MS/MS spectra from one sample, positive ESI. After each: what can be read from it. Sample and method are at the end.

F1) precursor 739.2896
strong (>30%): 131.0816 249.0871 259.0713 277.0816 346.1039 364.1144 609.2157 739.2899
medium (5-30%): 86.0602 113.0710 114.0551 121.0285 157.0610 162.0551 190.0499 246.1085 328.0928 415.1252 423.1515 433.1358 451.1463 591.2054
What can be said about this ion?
[M+H]+ of C30H42N8O14; a weak lead is Amychelin, O=CN(O)CCCC(NC(=O)C(CO)NC(=O)C(CO)NC(=O)C(CO)NC(=O)C1COC(c2ccccc2O)=N1)C(=O)NC1CCCN(O)C1=O or something close to it. Likely class: Carboxylic acids and derivatives. Observed at 2.4 min.
Candidates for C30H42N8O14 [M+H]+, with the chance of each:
- Amychelin, O=CN(O)CCCC(NC(=O)C(CO)NC(=O)C(CO)NC(=O)C(CO)NC(=O)C1COC(c2ccccc2O)=N1)C(=O)NC1CCCN(O)C1=O: 42%
- none of these: 58%
Peak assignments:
- 739.2899 precursor
- 277.0816 C13H13N2O5+
- 259.0713 C13H11N2O4+
- 246.1085 C9H16N3O5+
- 190.0499 C10H8NO3+
- 162.0551 C9H8NO2+
- 157.0610 C6H9N2O3+
- 131.0816 C5H11N2O2+
- 121.0285 C7H5O2+
- 114.0551 C5H8NO2+
- 113.0710 C5H9N2O+
- 86.0602 C4H8NO+

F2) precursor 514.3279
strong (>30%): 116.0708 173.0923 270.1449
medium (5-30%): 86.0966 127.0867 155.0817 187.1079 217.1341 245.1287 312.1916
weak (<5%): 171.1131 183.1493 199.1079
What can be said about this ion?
Likely formula C29H43N3O5 ([M+H]+, ion C29H44N3O5+). Observed at 2.4 min.
Peak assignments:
- 312.1916 C15H26N3O4+
- 270.1449 C12H20N3O4+
- 245.1287 C14H17N2O2+
- 217.1341 C13H17N2O+
- 199.1079 C9H15N2O3+
- 187.1079 C8H15N2O3+
- 183.1493 C10H19N2O+
- 173.0923 C7H13N2O3+
- 171.1131 C8H15N2O2+
- 155.0817 C7H11N2O2+
- 127.0867 C6H11N2O+
- 116.0708 C5H10NO2+
- 86.0966 C5H12N+

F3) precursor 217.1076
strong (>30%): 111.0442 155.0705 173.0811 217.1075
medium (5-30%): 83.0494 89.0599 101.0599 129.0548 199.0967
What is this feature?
[M+H]+ of C10H16O5; a weak lead is Lactone G (AA-DEG), O=C1CCCCC(=O)OCCOCCO1 or something close to it. Observed at 2.4 min.
Candidates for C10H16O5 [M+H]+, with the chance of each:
- Lactone G (AA-DEG), O=C1CCCCC(=O)OCCOCCO1: 39%
- none of these: 61%
Peak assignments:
- 217.1075 precursor
- 199.0967 C10H15O4+
- 173.0811 C8H13O4+
- 155.0705 C8H11O3+
- 129.0548 C6H9O3+
- 111.0442 C6H7O2+
- 101.0599 C5H9O2+
- 89.0599 C4H9O2+
- 83.0494 C5H7O+

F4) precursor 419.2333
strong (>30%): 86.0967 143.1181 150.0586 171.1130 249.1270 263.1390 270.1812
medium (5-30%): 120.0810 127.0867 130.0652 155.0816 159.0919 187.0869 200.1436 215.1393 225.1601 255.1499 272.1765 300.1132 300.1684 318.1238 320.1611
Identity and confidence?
Small ions: 159.0919 C10H11N2+, 130.0652 C9H8N+, 120.0810 C8H10N+, 86.0967 C5H12N+. Candidate ion formulas, none certain: C26H31N2O3+ 0.49. Observed at 2.4 min.

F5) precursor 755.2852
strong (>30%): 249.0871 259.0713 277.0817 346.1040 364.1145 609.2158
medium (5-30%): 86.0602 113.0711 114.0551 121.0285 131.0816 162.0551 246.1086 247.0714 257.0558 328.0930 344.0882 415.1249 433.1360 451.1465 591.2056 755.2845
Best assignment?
Likely formula C30H42N8O15 ([M+H]+, ion C30H43N8O15+). Observed at 2.4 min.
Peak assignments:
- 755.2845 precursor
- 277.0817 C13H13N2O5+
- 259.0713 C13H11N2O4+
- 162.0551 C9H8NO2+
- 131.0816 C5H11N2O2+
- 121.0285 C7H5O2+
- 114.0551 C5H8NO2+
- 113.0711 C5H9N2O+
- 86.0602 C4H8NO+

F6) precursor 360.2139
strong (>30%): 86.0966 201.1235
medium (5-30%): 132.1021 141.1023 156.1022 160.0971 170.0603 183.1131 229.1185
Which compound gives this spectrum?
[M+H]+ of C16H29N3O6; a weak lead is Leu-Asp-Ile, CCC(C)C(NC(=O)C(CC(=O)O)NC(=O)C(N)CC(C)C)C(=O)O or something close to it. Observed at 2.4 min.
Candidates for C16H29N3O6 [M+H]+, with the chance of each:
- Ile-Asp-Ile, CCC(C)C(N)C(=O)NC(CC(=O)O)C(=O)NC(C(=O)O)C(C)CC: 13%
- Leu-Asp-Ile, CCC(C)C(NC(=O)C(CC(=O)O)NC(=O)C(N)CC(C)C)C(=O)O: 8%
- Ile-Asp-Leu, CCC(C)C(N)C(=O)NC(CC(=O)O)C(=O)NC(CC(C)C)C(=O)O: 6%
- Leu-Asp-Leu, CC(C)CC(N)C(=O)NC(CC(=O)O)C(=O)NC(CC(C)C)C(=O)O: 6%
- none of these: 67%
Peak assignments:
- 229.1185 C10H17N2O4+
- 201.1235 C9H17N2O3+
- 183.1131 C9H15N2O2+
- 170.0603 C11H8NO+
- 160.0971 C7H14NO3+
- 156.1022 C8H14NO2+
- 141.1023 C7H13N2O+
- 132.1021 C6H14NO2+
- 86.0966 C5H12N+

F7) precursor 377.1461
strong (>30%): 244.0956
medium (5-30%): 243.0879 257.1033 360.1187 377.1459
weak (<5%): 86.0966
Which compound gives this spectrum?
Best ion formula, uncertain: C17H21N4O6+. This scan alone may not settle the call. Observed at 2.4 min.
Candidates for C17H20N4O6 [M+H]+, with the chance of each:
- Riboflavin, Cc1cc2nc3c(=O)[nH]c(=O)nc-3n(CC(O)C(O)C(O)CO)c2cc1C: 45%
- none of these: 55%
Peak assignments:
- 377.1459 precursor
- 360.1187 C17H18N3O6+
- 86.0966 C5H12N+

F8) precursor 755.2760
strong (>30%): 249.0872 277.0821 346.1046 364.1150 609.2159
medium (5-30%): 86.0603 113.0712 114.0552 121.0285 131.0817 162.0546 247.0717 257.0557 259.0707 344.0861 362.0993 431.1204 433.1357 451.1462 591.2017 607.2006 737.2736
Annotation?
Mass differences fit C6H10O4 to 609.2159. Small ions: 131.0817 C5H11N2O2+, 114.0552 C5H8NO2+, 113.0712 C5H9N2O+, 86.0603 C4H8NO+. Observed at 2.4 min.

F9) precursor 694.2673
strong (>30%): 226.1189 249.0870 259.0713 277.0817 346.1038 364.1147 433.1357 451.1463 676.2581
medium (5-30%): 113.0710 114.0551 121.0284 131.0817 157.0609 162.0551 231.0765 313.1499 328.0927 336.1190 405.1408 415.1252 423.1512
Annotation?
Likely formula C29H39N7O13 ([M+H]+, ion C29H40N7O13+). Observed at 2.5 min.
Peak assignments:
- 676.2581 C29H38N7O12+
- 277.0817 C13H13N2O5+
- 259.0713 C13H11N2O4+
- 249.0870 C12H13N2O4+
- 231.0765 C12H11N2O3+
- 226.1189 C10H16N3O3+
- 162.0551 C9H8NO2+
- 157.0609 C6H9N2O3+
- 131.0817 C5H11N2O2+
- 121.0284 C7H5O2+
- 114.0551 C5H8NO2+
- 113.0710 C5H9N2O+

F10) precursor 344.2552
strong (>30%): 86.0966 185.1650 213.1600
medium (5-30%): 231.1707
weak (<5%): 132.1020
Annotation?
[M+H]+ of C17H33N3O4; a weak lead is Val-Leu-Ile, CCC(C)C(NC(=O)C(CC(C)C)NC(=O)C(N)C(C)C)C(=O)O or something close to it. Likely class: Polypeptides. Observed at 2.5 min.
Peak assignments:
- 231.1707 C11H23N2O3+
- 213.1600 C11H21N2O2+
- 185.1650 C10H21N2O+
- 132.1020 C6H14NO2+
- 86.0966 C5H12N+

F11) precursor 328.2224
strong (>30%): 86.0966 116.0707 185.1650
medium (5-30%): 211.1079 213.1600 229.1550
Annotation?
[M+H]+ of C16H29N3O4; a weak lead is Leu-Val-Pro, CC(C)CC(N)C(=O)NC(C(=O)N1CCCC1C(=O)O)C(C)C or something close to it. Likely class: Carboxylic acids and derivatives. Observed at 2.5 min.
Candidates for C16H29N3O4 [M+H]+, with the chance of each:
- Ile-Val-Pro, CCC(C)C(N)C(=O)NC(C(=O)N1CCCC1C(=O)O)C(C)C: 10%
- Val-Ile-Pro, CCC(C)C(NC(=O)C(N)C(C)C)C(=O)N1CCCC1C(=O)O: 8%
- Leu-Val-Pro, CC(C)CC(N)C(=O)NC(C(=O)N1CCCC1C(=O)O)C(C)C: 6%
- Val-Leu-Pro, CC(C)CC(NC(=O)C(N)C(C)C)C(=O)N1CCCC1C(=O)O: 4%
- none of these: 72%
Peak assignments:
- 229.1550 C11H21N2O3+
- 213.1600 C11H21N2O2+
- 211.1079 C10H15N2O3+
- 185.1650 C10H21N2O+
- 116.0707 C5H10NO2+
- 86.0966 C5H12N+

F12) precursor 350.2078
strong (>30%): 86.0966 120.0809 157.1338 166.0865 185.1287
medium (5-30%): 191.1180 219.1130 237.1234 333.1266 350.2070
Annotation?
Likely Ile-Ala-Phe, CCC(C)C(N)C(=O)NC(C)C(=O)NC(Cc1ccccc1)C(=O)O or a close isomer (C18H27N3O4, [M+H]+). Observed at 2.5 min.
Candidates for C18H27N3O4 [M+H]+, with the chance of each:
- Ile-Ala-Phe, CCC(C)C(N)C(=O)NC(C)C(=O)NC(Cc1ccccc1)C(=O)O: 72%
- Leu-Ala-Phe, CC(C)CC(N)C(=O)NC(C)C(=O)NC(Cc1ccccc1)C(=O)O: 6%
- none of these: 22%
Peak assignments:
- 350.2070 precursor
- 237.1234 C12H17N2O3+
- 219.1130 C12H15N2O2+
- 191.1180 C11H15N2O+
- 185.1287 C9H17N2O2+
- 166.0865 C9H12NO2+
- 157.1338 C8H17N2O+
- 120.0809 C8H10N+
- 86.0966 C5H12N+

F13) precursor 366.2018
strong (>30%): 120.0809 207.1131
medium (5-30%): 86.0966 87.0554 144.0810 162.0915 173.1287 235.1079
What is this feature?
Likely formula C18H27N3O5 ([M+H]+, ion C18H28N3O5+). Observed at 2.5 min.
Candidates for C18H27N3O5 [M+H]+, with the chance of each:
- Ser-Phe-Leu, CC(C)CC(NC(=O)C(Cc1ccccc1)NC(=O)C(N)CO)C(=O)O: 20%
- Ser-Phe-Ile, CCC(C)C(NC(=O)C(Cc1ccccc1)NC(=O)C(N)CO)C(=O)O: 14%
- none of these: 66%
Peak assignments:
- 235.1079 C12H15N2O3+
- 207.1131 C11H15N2O2+
- 173.1287 C8H17N2O2+
- 162.0915 C10H12NO+
- 144.0810 C10H10N+
- 120.0809 C8H10N+
- 87.0554 C3H7N2O+
- 86.0966 C5H12N+

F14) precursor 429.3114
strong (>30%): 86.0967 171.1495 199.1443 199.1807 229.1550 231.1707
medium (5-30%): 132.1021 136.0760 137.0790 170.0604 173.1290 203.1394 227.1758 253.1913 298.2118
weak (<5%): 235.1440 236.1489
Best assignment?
Candidate ion formulas, none certain: C26H41N2O3+ 0.63. Top candidate: [M+H]+ of C26H40N2O3. Assuming C26H41N2O3+: fragment formulas: 253.1913 C14H25N2O2+, 235.1440 C13H19N2O2+, 231.1707 C11H23N2O3+, 229.1550 C11H21N2O3+, 227.1758 C12H23N2O2+, 203.1394 C9H19N2O3+, 199.1807 C11H23N2O+, 199.1443 C10H19N2O2+, 173.1290 C8H17N2O2+, 171.1495 C9H19N2O+, 170.0604 C11H8NO+, 136.0760 C8H10NO+, 132.1021 C6H14NO2+, 86.0967 C5H12N+. Observed at 2.5 min.

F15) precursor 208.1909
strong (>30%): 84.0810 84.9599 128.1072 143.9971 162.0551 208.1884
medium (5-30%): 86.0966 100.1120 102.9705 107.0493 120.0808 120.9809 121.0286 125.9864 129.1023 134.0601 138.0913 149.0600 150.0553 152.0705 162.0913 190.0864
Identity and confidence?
Best ion formula, uncertain: C10H26NO3+. This spectrum alone may not be enough to confirm it. Observed at 2.5 min.

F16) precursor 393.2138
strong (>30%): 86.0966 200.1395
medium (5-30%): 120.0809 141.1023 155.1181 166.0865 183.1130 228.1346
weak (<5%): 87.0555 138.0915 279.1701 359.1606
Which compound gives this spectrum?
[M+H]+ of C19H28N4O5; a weak lead is Asn-Leu-Phe, CC(C)CC(NC(=O)C(N)CC(N)=O)C(=O)NC(Cc1ccccc1)C(=O)O or something close to it. Observed at 2.5 min.
Candidates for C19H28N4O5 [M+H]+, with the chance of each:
- Asn-Ile-Phe, CCC(C)C(NC(=O)C(N)CC(N)=O)C(=O)NC(Cc1ccccc1)C(=O)O: 6%
- Asn-Leu-Phe, CC(C)CC(NC(=O)C(N)CC(N)=O)C(=O)NC(Cc1ccccc1)C(=O)O: 5%
- none of these: 89%
Peak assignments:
- 279.1701 C15H23N2O3+
- 228.1346 C10H18N3O3+
- 200.1395 C9H18N3O2+
- 183.1130 C9H15N2O2+
- 166.0865 C9H12NO2+
- 155.1181 C8H15N2O+
- 141.1023 C7H13N2O+
- 138.0915 C8H12NO+
- 120.0809 C8H10N+
- 87.0555 C3H7N2O+
- 86.0966 C5H12N+

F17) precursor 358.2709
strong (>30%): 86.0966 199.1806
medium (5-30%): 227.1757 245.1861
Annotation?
Likely formula C18H35N3O4 ([M+H]+, ion C18H36N3O4+). Observed at 2.6 min.
Candidates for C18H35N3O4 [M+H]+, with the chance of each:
- Leu-leu-leu, CC(C)CC(N)C(=O)NC(CC(C)C)C(=O)NC(CC(C)C)C(=O)O: 15%
- Ile-Ile-Ile, CCC(C)C(N)C(=O)NC(C(=O)NC(C(=O)O)C(C)CC)C(C)CC: 4%
- none of these: 81%
Peak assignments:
- 245.1861 C12H25N2O3+
- 227.1757 C12H23N2O2+
- 199.1806 C11H23N2O+
- 86.0966 C5H12N+

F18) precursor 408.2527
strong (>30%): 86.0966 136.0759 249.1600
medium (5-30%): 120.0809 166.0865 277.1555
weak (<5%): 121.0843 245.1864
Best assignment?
[M+H]+ of C21H33N3O5; a weak lead is Tyr-Leu-Ile, CCC(C)C(NC(=O)C(CC(C)C)NC(=O)C(N)Cc1ccc(O)cc1)C(=O)O or something close to it. Observed at 2.6 min.
Candidates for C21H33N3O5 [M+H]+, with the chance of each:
- Tyr-Leu-Leu, CC(C)CC(NC(=O)C(CC(C)C)NC(=O)C(N)Cc1ccc(O)cc1)C(=O)O: 4%
- Tyr-Leu-Ile, CCC(C)C(NC(=O)C(CC(C)C)NC(=O)C(N)Cc1ccc(O)cc1)C(=O)O: 4%
- Neurotensin 11-13, CCC(C)C(NC(=O)C(N)Cc1ccc(O)cc1)C(=O)NC(CC(C)C)C(=O)O: 3%
- Leu-Tyr-Ile, CCC(C)C(NC(=O)C(Cc1ccc(O)cc1)NC(=O)C(N)CC(C)C)C(=O)O: 3%
- none of these: 86%
Peak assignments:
- 277.1555 C15H21N2O3+
- 249.1600 C14H21N2O2+
- 245.1864 C12H25N2O3+
- 166.0865 C9H12NO2+
- 136.0759 C8H10NO+
- 120.0809 C8H10N+
- 86.0966 C5H12N+

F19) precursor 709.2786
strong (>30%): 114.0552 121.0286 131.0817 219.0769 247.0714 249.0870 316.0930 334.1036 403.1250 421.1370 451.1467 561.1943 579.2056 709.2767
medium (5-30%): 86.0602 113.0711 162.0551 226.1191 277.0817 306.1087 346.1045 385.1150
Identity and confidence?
Candidate ion formulas, none certain: C28H45N4O17+ 0.60. Top candidate: [M+H]+ of C28H44N4O17. Assuming C28H45N4O17+: fragments: 579.2056 C23H35N2O15+, 561.1943 C23H33N2O14+, 451.1467 C18H27O13+, 403.1250 C17H23O11+, 346.1045 C16H16N3O6+, 334.1036 C15H16N3O6+, 316.0930 C15H14N3O5+, 306.1087 C14H16N3O5+, 277.0817 C13H13N2O5+, 249.0870 C12H13N2O4+, 247.0714 C12H11N2O4+, 226.1191 C10H16N3O3+, 219.0769 C11H11N2O3+, 162.0551 C9H8NO2+, 131.0817 C5H11N2O2+, 121.0286 C7H5O2+, 114.0552 C5H8NO2+, 113.0711 C5H9N2O+, 86.0602 C4H8NO+. Observed at 2.6 min.

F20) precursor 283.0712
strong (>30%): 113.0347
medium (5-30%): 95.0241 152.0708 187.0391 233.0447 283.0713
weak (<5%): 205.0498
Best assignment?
Small ions: 113.0347 C4H5N2O2+, 95.0241 C4H3N2O+. Observed at 2.6 min.

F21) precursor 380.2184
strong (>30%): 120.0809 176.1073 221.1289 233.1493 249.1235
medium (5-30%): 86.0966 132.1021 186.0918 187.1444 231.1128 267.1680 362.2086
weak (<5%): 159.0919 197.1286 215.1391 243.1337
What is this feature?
[M+H]+ of C19H29N3O5; a weak lead is Phe-Leu-Thr, CC(C)CC(NC(=O)C(N)Cc1ccccc1)C(=O)NC(C(=O)O)C(C)O or something close to it. Observed at 2.6 min.
Peak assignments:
- 362.2086 C19H28N3O4+
- 249.1235 C13H17N2O3+
- 243.1337 C11H19N2O4+
- 233.1493 C10H21N2O4+
- 231.1128 C13H15N2O2+
- 221.1289 C12H17N2O2+
- 215.1391 C10H19N2O3+
- 197.1286 C10H17N2O2+
- 187.1444 C9H19N2O2+
- 186.0918 C12H12NO+
- 176.1073 C11H14NO+
- 159.0919 C10H11N2+
- 132.1021 C6H14NO2+
- 120.0809 C8H10N+
- 86.0966 C5H12N+

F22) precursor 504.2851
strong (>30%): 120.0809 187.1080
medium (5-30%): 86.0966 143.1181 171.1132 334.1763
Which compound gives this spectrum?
Best ion formula, uncertain: C25H38N5O6+. Observed at 2.6 min.
Peak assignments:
- 334.1763 C17H24N3O4+
- 187.1080 C8H15N2O3+
- 171.1132 C8H15N2O2+
- 143.1181 C7H15N2O+
- 120.0809 C8H10N+
- 86.0966 C5H12N+

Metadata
Source: Amycolatopsis
Instrument: Q-Exactive
Preparation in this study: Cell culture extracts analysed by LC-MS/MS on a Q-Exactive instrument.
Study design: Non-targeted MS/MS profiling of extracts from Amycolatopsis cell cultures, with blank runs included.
Material: cell culture extract
Method: Q-Exactive LC-MS/MS
Study: Amycolatopsis Extracts
